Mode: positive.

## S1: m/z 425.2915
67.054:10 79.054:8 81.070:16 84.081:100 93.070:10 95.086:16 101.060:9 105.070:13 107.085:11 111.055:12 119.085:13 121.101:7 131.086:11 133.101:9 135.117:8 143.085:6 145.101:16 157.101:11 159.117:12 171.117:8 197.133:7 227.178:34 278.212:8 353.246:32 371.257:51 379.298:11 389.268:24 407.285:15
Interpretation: By mass alone: 171.117 C13H15+, 159.117 C12H15+, 157.101 C12H13+, 145.101 C11H13+, 143.085 C11H11+, 135.117 C10H15+, 133.101 C10H13+, 131.086 C10H11+, 121.101 C9H13+, 119.085 C9H11+, 111.055 C5H7N2O+, 107.085 C8H11+, 105.070 C8H9+, 101.060 C5H9O2+, 95.086 C7H11+, 93.070 C7H9+, 84.081 C5H10N+, 81.070 C6H9+, 79.054 C6H7+, 67.054 C5H7+. It comes off at 321 s.

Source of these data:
Species: Mus musculus
Instrument: Q Exactive
This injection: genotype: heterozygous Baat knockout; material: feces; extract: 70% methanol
Project: BAAT knockout mouse metabolome
Keywords: Mouse, bile acid, BAAT
